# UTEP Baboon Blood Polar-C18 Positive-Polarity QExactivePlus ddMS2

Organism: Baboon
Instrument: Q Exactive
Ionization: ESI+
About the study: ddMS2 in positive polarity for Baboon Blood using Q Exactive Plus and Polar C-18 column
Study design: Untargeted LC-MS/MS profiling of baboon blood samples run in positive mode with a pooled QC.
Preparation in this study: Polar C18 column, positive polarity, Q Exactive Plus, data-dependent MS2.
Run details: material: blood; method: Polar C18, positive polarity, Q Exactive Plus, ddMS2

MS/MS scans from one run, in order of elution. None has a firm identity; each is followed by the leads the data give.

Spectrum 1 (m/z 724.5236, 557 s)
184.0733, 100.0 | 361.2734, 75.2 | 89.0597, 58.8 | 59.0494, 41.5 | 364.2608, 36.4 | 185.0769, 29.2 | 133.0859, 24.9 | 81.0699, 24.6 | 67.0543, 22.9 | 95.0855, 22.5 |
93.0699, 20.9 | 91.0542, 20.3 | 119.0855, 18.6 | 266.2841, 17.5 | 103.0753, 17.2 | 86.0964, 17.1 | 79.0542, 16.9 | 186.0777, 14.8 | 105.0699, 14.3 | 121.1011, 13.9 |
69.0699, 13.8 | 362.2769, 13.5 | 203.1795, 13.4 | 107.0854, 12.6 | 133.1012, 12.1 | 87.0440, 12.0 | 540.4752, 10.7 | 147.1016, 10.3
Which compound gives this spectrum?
Likely formula C41H74NO7P ([M+H]+, ion C41H75NO7P+). A better scan would help confirm this. Confidence 0.88.
Fragment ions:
- 364.2608 C18H39NO4P+
- 361.2734 C23H37O3+
- 266.2841 C18H36N+
- 203.1795 C15H23+
- 184.0733 C5H15NO4P+
- 147.1016 C7H15O3+
- 133.1012 C10H13+
- 121.1011 C9H13+
- 119.0855 C9H11+
- 107.0854 C8H11+
- 105.0699 C8H9+
- 103.0753 C5H11O2+
- 95.0855 C7H11+
- 93.0699 C7H9+
- 91.0542 C7H7+
- 87.0440 C4H7O2+
- 86.0964 C5H12N+
- 81.0699 C6H9+
- 79.0542 C6H7+
- 69.0699 C5H9+
- 67.0543 C5H7+
- 59.0494 C3H7O+

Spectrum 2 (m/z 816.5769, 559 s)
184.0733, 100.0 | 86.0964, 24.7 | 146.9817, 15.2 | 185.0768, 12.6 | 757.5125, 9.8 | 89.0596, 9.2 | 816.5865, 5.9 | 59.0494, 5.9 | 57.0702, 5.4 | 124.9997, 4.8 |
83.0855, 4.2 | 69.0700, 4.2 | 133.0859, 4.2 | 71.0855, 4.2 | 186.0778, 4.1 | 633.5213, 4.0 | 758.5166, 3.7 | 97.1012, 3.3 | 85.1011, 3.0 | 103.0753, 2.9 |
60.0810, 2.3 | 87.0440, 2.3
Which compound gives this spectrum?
Best ion formula, uncertain: C44H83NO10P+. A better scan would help confirm this. Confidence 0.69.
Fragment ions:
- 184.0733 C5H15NO4P+
- 124.9997 C2H6O4P+
- 86.0964 C5H12N+
- 83.0855 C6H11+
- 71.0855 C5H11+
- 69.0700 C5H9+
- 59.0494 C3H7O+
- 57.0702 C4H9+

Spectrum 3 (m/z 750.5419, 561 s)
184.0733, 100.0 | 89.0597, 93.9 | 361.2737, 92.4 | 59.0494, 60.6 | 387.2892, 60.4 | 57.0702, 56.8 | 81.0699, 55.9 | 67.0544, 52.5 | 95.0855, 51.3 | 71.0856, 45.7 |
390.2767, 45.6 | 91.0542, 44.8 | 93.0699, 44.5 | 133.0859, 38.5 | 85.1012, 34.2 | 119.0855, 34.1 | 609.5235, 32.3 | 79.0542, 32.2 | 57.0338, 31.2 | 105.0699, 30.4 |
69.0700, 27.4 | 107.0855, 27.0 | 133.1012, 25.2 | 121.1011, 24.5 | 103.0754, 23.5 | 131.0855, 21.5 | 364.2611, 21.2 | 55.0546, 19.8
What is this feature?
Best ion formula, uncertain: C43H77NO7P+. A better scan would help confirm this. Confidence 0.75.
Fragment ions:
- 609.5235 C41H69O3+ (C2H8NO4P lost)
- 390.2767 C20H41NO4P+
- 387.2892 C25H39O3+
- 364.2611 C18H39NO4P+
- 361.2737 C23H37O3+
- 184.0733 C5H15NO4P+
- 133.1012 C10H13+
- 131.0855 C10H11+
- 121.1011 C9H13+
- 119.0855 C9H11+
- 107.0855 C8H11+
- 105.0699 C8H9+
- 103.0754 C5H11O2+
- 95.0855 C7H11+
- 93.0699 C7H9+
- 91.0542 C7H7+
- 85.1012 C6H13+
- 81.0699 C6H9+
- 79.0542 C6H7+
- 71.0856 C5H11+
- 69.0700 C5H9+
- 67.0544 C5H7+
- 59.0494 C3H7O+
- 57.0702 C4H9+
- 57.0338 C3H5O+
- 55.0546 C4H7+

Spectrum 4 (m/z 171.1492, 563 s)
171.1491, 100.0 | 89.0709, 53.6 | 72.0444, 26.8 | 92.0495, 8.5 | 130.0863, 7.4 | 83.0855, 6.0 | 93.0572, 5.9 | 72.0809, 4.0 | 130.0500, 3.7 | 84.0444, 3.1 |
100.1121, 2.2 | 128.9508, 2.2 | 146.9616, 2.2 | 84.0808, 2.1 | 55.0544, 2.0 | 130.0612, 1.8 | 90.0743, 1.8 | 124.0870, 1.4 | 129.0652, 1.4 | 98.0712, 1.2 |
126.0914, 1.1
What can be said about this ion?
Likely formula C9H18N2O ([M+H]+, ion C9H19N2O+). Confidence 0.87.
Ranked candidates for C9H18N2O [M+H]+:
- 3-Cyclohexyl-1,1-dimethylurea, CN(C)C(=O)NC1CCCCC1: 35%
- something else: 65%
Fragment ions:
- 171.1491 precursor
- 100.1121 C6H14N+ (C3H5NO lost)
- 93.0572 C6H7N+•
- 92.0495 C6H6N+ (C3H13NO lost)
- 89.0709 C3H9N2O+ (C6H10 lost)
- 84.0444 C4H6NO+ (C5H13N lost)
- 83.0855 C6H11+ (C3H8N2O lost)
- 72.0809 C4H10N+ (C5H9NO lost)
- 72.0444 C3H6NO+ (C6H13N lost)

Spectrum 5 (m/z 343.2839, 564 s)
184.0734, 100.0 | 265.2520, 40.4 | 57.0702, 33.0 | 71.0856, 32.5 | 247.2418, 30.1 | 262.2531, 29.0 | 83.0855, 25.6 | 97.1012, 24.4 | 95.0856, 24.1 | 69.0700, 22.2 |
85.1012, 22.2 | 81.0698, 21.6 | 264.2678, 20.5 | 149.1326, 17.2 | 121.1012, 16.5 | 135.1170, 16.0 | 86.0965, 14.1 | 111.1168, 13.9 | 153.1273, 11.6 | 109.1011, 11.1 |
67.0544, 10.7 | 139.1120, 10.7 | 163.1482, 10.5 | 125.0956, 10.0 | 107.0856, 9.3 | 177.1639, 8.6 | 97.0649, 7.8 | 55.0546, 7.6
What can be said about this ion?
By mass alone: 153.1273 C10H17O+, 139.1120 C9H15O+, 135.1170 C10H15+, 121.1012 C9H13+, 111.1168 C8H15+, 109.1011 C8H13+, 107.0856 C8H11+, 97.1012 C7H13+, 97.0649 C6H9O+, 95.0856 C7H11+, 86.0965 C5H12N+, 85.1012 C6H13+, 83.0855 C6H11+, 81.0698 C6H9+, 71.0856 C5H11+, 69.0700 C5H9+, 67.0544 C5H7+, 57.0702 C4H9+, 55.0546 C4H7+. No formula scored well. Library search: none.

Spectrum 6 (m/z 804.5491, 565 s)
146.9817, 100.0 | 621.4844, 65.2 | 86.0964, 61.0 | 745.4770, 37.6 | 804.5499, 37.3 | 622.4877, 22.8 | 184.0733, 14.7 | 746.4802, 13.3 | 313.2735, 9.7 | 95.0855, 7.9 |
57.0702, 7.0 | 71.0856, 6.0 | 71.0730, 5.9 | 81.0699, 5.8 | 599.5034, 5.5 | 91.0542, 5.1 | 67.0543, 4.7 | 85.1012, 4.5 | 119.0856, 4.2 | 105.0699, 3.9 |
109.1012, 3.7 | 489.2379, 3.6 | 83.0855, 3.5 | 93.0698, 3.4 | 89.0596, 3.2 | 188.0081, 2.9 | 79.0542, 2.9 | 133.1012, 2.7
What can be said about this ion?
Tentatively the lipid PC 36:4 (C44H80NO8P, [M+Na]+). Confidence 0.59.
Fragment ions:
- 804.5499 precursor
- 745.4770 C41H71NaO8P+ (C3H9N lost)
- 313.2735 C19H37O3+
- 146.9817 C2H5NaO4P+
- 119.0856 C9H11+
- 95.0855 C7H11+
- 91.0542 C7H7+
- 86.0964 C5H12N+
- 85.1012 C6H13+
- 81.0699 C6H9+
- 71.0856 C5H11+
- 67.0543 C5H7+
- 57.0702 C4H9+

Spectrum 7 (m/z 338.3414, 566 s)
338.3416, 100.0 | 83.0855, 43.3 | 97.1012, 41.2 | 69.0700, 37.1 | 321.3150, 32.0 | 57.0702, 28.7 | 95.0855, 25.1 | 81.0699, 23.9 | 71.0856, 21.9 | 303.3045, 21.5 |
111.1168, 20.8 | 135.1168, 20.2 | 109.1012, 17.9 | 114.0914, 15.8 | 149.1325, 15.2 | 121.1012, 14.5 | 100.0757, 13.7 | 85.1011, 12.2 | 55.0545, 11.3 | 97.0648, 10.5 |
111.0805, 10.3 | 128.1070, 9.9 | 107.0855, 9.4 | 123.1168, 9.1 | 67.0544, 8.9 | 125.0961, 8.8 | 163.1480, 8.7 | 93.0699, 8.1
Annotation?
Likely formula C22H43NO ([M+H]+, ion C22H44NO+). Confidence 0.95.
Fragment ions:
- 338.3416 precursor
- 321.3150 C22H41O+ (NH3 lost)
- 303.3045 C22H39+ (H2O + NH3 lost)
- 163.1480 C12H19+ (C10H25NO lost)
- 149.1325 C11H17+ (C11H27NO lost)
- 135.1168 C10H15+
- 128.1070 C7H14NO+
- 125.0961 C8H13O+
- 123.1168 C9H15+
- 121.1012 C9H13+
- 114.0914 C6H12NO+
- 111.1168 C8H15+
- 111.0805 C7H11O+
- 109.1012 C8H13+
- 107.0855 C8H11+
- 100.0757 C5H10NO+
- 97.1012 C7H13+
- 97.0648 C6H9O+
- 95.0855 C7H11+
- 93.0699 C7H9+
- 85.1011 C6H13+
- 83.0855 C6H11+
- 81.0699 C6H9+
- 71.0856 C5H11+
- 69.0700 C5H9+
- 67.0544 C5H7+
- 57.0702 C4H9+
- 55.0545 C4H7+

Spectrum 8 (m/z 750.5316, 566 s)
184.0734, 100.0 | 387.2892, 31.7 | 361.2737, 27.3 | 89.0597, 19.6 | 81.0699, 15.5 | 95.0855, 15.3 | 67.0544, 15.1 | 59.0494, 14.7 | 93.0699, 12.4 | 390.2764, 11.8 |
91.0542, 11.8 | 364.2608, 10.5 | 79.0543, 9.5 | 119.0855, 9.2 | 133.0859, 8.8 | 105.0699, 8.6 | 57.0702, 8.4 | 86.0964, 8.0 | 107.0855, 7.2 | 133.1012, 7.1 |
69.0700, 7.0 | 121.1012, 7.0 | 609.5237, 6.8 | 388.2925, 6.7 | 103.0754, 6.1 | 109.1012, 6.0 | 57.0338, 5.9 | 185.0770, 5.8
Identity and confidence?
By mass alone: 133.1012 C10H13+, 133.0859 C6H13O3+, 121.1012 C9H13+, 119.0855 C9H11+, 109.1012 C8H13+, 107.0855 C8H11+, 105.0699 C8H9+, 103.0754 C5H11O2+, 95.0855 C7H11+, 93.0699 C7H9+, 91.0542 C7H7+, 89.0597 C4H9O2+, 86.0964 C5H12N+, 81.0699 C6H9+, 79.0543 C6H7+, 69.0700 C5H9+, 67.0544 C5H7+, 59.0494 C3H7O+, 57.0702 C4H9+, 57.0338 C3H5O+. Often a marker: 89.0597 (polyethylene glycol unit); isomers are possible. Ranked ion formulas (unconfirmed): C46H72NO7+ 0.23. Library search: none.

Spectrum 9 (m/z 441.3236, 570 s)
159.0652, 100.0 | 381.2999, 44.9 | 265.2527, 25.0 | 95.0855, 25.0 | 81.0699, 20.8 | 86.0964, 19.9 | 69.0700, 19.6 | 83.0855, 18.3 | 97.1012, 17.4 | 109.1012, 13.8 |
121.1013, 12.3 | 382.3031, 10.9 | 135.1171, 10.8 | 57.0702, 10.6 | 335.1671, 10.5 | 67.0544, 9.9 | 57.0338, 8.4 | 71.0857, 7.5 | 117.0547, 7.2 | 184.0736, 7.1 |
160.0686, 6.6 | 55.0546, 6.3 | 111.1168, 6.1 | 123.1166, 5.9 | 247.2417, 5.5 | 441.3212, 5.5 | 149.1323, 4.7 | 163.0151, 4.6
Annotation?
By mass alone: 159.0652 C7H11O4+, 135.1171 C10H15+, 123.1166 C9H15+, 121.1013 C9H13+, 117.0547 C5H9O3+, 111.1168 C8H15+, 109.1012 C8H13+, 97.1012 C7H13+, 95.0855 C7H11+, 86.0964 C5H12N+, 83.0855 C6H11+, 81.0699 C6H9+, 71.0857 C5H11+, 69.0700 C5H9+, 67.0544 C5H7+, 57.0702 C4H9+, 57.0338 C3H5O+, 55.0546 C4H7+. No formula scored well. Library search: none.

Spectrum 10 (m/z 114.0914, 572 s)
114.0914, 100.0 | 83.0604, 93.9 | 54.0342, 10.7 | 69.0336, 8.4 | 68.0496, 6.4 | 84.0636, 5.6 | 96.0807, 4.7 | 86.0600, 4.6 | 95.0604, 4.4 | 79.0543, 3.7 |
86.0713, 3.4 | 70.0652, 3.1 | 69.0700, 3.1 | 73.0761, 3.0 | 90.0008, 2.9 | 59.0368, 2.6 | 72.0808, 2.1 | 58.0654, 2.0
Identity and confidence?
Ion formula C6H12NO+; adduct and structure open.

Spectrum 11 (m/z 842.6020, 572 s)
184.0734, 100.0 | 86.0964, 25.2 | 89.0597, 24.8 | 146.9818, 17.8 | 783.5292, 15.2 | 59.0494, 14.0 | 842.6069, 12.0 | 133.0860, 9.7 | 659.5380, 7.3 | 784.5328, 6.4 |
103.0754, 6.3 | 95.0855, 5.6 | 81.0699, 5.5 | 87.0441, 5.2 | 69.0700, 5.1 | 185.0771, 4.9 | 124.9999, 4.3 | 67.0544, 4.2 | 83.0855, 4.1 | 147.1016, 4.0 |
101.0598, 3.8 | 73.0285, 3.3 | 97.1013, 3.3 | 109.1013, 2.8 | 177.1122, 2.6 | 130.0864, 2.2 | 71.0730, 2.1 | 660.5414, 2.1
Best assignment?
Mass differences fit C3H9N to 783.5292. By mass alone: 133.0860 C6H13O3+, 103.0754 C5H11O2+, 95.0855 C7H11+, 89.0597 C4H9O2+, 87.0441 C4H7O2+, 86.0964 C5H12N+, 81.0699 C6H9+, 69.0700 C5H9+, 59.0494 C3H7O+. Often a marker: 89.0597 (polyethylene glycol unit); isomers are possible. No formula scored well. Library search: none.

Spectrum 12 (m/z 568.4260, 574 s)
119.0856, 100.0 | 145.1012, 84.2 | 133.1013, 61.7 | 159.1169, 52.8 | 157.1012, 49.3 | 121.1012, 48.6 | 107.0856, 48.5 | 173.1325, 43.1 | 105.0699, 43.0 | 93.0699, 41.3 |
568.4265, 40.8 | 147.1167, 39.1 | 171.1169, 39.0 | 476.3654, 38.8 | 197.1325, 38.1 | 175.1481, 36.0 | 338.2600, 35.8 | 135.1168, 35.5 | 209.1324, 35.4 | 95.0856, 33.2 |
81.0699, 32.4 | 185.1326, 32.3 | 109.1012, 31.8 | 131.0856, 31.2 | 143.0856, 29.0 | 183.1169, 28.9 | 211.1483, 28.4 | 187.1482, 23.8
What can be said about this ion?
By mass alone: 173.1325 C13H17+, 171.1169 C13H15+, 159.1169 C12H15+, 157.1012 C12H13+, 147.1167 C11H15+, 145.1012 C11H13+, 143.0856 C11H11+, 135.1168 C10H15+, 133.1013 C10H13+, 131.0856 C10H11+, 121.1012 C9H13+, 119.0856 C9H11+, 109.1012 C8H13+, 107.0856 C8H11+, 105.0699 C8H9+, 95.0856 C7H11+, 93.0699 C7H9+, 81.0699 C6H9+. Ranked ion formulas (unconfirmed): C38H54N3O+ 0.35. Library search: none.

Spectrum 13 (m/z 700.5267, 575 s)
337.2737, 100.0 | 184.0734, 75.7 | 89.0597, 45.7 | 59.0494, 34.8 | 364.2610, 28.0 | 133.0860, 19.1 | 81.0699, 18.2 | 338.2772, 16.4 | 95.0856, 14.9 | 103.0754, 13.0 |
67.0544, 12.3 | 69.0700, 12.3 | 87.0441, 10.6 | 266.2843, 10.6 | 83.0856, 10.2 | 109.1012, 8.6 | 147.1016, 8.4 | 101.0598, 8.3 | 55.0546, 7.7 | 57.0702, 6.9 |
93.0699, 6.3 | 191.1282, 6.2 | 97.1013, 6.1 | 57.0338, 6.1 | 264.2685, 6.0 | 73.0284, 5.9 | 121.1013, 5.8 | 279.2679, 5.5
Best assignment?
Best ion formula, uncertain: C39H75NO7P+. Confidence 0.77.
Fragment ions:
- 364.2610 C18H39NO4P+
- 337.2737 C21H37O3+
- 279.2679 C19H35O+
- 266.2843 C18H36N+
- 264.2685 C18H34N+
- 191.1282 C9H19O4+
- 184.0734 C5H15NO4P+
- 147.1016 C7H15O3+
- 121.1013 C9H13+
- 109.1012 C8H13+
- 103.0754 C5H11O2+
- 101.0598 C5H9O2+
- 97.1013 C7H13+
- 95.0856 C7H11+
- 93.0699 C7H9+
- 87.0441 C4H7O2+
- 83.0856 C6H11+
- 81.0699 C6H9+
- 73.0284 C3H5O2+
- 69.0700 C5H9+
- 67.0544 C5H7+
- 59.0494 C3H7O+
- 57.0702 C4H9+
- 57.0338 C3H5O+
- 55.0546 C4H7+

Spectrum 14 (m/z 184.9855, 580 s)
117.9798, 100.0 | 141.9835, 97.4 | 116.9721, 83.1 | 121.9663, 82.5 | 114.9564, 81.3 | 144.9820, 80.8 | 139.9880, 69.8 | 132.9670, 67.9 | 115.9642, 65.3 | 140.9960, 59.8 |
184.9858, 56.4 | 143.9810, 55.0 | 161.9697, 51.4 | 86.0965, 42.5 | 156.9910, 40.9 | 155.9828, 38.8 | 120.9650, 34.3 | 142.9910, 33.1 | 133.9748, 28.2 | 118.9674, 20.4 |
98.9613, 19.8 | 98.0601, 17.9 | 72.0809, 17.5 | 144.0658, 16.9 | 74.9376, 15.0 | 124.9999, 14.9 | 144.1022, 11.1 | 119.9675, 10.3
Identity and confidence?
Reads as inorganic or metal-containing ion. Confidence 0.80.

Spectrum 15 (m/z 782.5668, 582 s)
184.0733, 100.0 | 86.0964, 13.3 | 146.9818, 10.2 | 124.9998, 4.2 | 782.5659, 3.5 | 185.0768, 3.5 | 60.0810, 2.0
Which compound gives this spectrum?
Best ion formula, uncertain: C42H82NNaO8P+. Confidence 0.64.
Fragment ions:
- 782.5659 precursor
- 146.9818 C2H5NaO4P+
- 86.0964 C5H12N+

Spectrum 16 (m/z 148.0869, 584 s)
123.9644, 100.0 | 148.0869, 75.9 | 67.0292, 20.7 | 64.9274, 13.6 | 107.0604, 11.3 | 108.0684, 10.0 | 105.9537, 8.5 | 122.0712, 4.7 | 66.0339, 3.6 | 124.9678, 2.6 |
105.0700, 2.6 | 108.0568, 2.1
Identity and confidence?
Best ion formula, uncertain: C8H10N3+.

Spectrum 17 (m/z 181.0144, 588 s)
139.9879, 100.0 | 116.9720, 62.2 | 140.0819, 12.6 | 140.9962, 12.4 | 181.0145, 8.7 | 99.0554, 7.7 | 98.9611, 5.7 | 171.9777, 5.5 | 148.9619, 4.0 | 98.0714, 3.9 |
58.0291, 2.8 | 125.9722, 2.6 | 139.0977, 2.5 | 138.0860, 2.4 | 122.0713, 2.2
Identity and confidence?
Likely nickel adduct ion: NiC6H9N3+. Confidence 0.73.

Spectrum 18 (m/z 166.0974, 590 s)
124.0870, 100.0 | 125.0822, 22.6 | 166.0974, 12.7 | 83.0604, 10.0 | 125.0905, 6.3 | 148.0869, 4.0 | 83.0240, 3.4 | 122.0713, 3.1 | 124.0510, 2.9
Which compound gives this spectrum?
Likely formula C8H11N3O ([M+H]+, ion C8H12N3O+). Confidence 0.89.
Ranked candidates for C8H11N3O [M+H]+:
- N-(2,5-dimethylpyrimidin-4-yl)acetamide, CC(=O)Nc1nc(C)ncc1C (in silico): 9%
- CC(=O)Nc1cnc(C)nc1C (in silico): 4%
- CC(=O)Nc1nc(C)cnc1C (in silico): 4%
- something else: 83%
Fragment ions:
- 166.0974 precursor
- 148.0869 C8H10N3+ (H2O lost)
- 124.0870 C6H10N3+ (C2H2O lost)
- 83.0604 C4H7N2+ (C4H5NO lost)

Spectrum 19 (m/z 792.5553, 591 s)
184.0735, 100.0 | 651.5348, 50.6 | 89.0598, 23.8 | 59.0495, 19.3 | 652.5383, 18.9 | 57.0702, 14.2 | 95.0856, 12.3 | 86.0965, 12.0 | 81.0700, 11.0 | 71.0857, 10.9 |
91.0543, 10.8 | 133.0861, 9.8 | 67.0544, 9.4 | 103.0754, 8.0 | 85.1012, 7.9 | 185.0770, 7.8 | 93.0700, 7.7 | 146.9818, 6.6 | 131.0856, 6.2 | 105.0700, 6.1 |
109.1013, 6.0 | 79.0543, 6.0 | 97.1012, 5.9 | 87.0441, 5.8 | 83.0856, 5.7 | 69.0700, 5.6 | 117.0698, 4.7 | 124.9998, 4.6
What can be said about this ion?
Ion formula C45H79NO8P+; adduct and structure open. Class: Glycerophospholipids. A better scan would help confirm this. Confidence 0.93.
Fragment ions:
- 651.5348 C43H71O4+ (C2H8NO4P lost)
- 184.0735 C5H15NO4P+
- 131.0856 C10H11+
- 124.9998 C2H6O4P+
- 117.0698 C9H9+
- 109.1013 C8H13+
- 105.0700 C8H9+
- 103.0754 C5H11O2+
- 97.1012 C7H13+
- 95.0856 C7H11+
- 93.0700 C7H9+
- 91.0543 C7H7+
- 87.0441 C4H7O2+
- 86.0965 C5H12N+
- 85.1012 C6H13+
- 83.0856 C6H11+
- 81.0700 C6H9+
- 79.0543 C6H7+
- 71.0857 C5H11+
- 69.0700 C5H9+
- 67.0544 C5H7+
- 59.0495 C3H7O+
- 57.0702 C4H9+
